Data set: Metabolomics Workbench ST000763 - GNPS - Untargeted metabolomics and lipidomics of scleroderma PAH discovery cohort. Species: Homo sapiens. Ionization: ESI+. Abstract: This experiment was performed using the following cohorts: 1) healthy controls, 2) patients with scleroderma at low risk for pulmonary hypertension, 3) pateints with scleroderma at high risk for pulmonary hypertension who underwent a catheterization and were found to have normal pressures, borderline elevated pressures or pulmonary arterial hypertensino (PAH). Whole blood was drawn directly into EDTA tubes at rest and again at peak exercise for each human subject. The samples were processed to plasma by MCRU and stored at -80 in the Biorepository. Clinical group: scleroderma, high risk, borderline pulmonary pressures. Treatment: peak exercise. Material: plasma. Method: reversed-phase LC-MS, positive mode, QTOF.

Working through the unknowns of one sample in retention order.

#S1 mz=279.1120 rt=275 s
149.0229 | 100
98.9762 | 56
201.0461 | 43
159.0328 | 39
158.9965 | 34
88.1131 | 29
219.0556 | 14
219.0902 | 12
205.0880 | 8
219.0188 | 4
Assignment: Likely metal adduct ion.

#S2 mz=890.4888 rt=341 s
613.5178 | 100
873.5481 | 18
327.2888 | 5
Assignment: Tentative composition C47H72NO15+.

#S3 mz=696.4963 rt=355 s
696.4949 | 100 = C39H71NO7P+ precursor
361.2748 | 30 = C23H37O3+
336.2310 | 11
555.4794 | 9 = C37H63O3+
581.5405 | 7
679.4564 | 4
679.4979 | 3 = C39H70NO6P+•
484.2827 | 3 = C25H43NO6P+
679.4298 | 2
679.3712 | 1
623.3953 | 1
678.4938 | 1
Assignment: Tentatively the lipid PE O-34:5 (C39H70NO7P, [M+H]+).

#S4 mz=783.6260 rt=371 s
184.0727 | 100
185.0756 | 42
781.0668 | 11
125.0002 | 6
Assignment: Tentatively the lipid SM 40:4;O2 (C45H85N2O6P, [M+H]+). What was isolated is the M+2 isotope of that ion.

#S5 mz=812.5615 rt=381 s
627.5310 | 100
184.0731 | 70
185.0764 | 15
186.0777 | 10
341.3045 | 10 = C21H41O3+
753.4789 | 8 = C43H71NaO7P+ (loss of C3H9N)
806.5625 | 6
Assignment: Tentatively the lipid PC O-38:7 (C46H80NO7P, [M+Na]+). This ion alone may not settle the call.

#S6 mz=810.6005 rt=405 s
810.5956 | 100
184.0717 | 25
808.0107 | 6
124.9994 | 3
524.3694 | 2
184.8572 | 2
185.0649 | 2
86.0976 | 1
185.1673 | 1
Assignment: Composition C46H85NO8P+; not identified further. A better scan would help confirm this.

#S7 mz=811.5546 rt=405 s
184.0721 | 100 = C9H12O4+•
185.0746 | 40
809.0125 | 17
124.9995 | 9
525.3723 | 4
Assignment: Tentative composition C42H81N2NaO9P+. This ion alone may not settle the call.

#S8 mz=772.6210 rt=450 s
772.6169 | 100 = C44H87NO7P+ precursor
184.0723 | 15 = C5H15NO4P+
631.5642 | 14 = C41H75O4+
721.4683 | 1
Assignment: Probably PC O-36:2, C44H86NO7P, as [M+H]+.

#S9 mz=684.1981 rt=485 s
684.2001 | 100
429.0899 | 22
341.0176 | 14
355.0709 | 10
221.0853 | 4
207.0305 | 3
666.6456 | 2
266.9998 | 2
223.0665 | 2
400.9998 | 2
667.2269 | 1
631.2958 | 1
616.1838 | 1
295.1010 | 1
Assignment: Likely siloxane background ion.

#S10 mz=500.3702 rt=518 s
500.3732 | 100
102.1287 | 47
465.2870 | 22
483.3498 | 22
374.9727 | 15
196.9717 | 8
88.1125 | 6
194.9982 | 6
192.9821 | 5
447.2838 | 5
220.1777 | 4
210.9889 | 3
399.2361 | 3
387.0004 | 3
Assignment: Tentative composition C29H51NNaO4+. This ion alone may not settle the call.

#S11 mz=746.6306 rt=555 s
88.1132 | 100
746.6387 | 32 = C46H84NO6+ precursor
680.6205 | 23 = C42H82NO5+ (loss of C4H2O)
686.6247 | 16 = C45H82O4+•
89.1169 | 13
102.1291 | 9
523.4741 | 6 = C33H63O4+
Assignment: Tentative composition C46H84NO6+. A better scan would help confirm this.

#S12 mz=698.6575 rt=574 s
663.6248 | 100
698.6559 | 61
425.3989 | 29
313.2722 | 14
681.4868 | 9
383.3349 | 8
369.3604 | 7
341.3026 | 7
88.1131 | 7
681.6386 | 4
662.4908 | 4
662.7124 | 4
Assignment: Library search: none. Tentative formulas, best first: C43H89NO3P+ (score 0.16, explains 57%). Losses from the precursor: H2O + NH3 to 663.6248. Small ions: 88.1131 C5H14N+.

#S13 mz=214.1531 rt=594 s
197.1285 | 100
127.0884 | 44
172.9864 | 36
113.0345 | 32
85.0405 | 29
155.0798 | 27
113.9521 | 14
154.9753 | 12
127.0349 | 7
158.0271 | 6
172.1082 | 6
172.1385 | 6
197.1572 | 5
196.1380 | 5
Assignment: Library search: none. Formula: undetermined. Losses from the precursor: C3H9N to 155.0798. Small ions: 113.0345 C4H5N2O2+.

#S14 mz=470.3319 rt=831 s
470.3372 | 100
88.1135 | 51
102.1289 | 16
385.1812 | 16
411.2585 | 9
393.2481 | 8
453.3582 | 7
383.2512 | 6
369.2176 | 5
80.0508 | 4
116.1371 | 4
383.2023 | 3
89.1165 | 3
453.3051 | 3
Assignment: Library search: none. Formula: undetermined. Losses from the precursor: C3H9N to 411.2585. Small ions: 102.1289 C6H16N+.

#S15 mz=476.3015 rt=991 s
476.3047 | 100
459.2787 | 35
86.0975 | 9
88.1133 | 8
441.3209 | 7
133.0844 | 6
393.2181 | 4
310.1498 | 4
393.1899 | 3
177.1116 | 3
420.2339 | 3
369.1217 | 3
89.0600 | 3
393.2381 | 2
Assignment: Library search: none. Formula: undetermined. Small ions: 89.0600 C4H9O2+, 86.0975 C5H12N+. Often a marker: 86.0975 (leucine or isoleucine immonium); isomers are possible.

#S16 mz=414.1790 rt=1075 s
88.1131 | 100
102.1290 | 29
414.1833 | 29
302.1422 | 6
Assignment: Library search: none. Tentative formulas, best first: C16H34NO7P2+ (score 0.18, explains 48%). Small ions: 88.1131 C5H14N+.
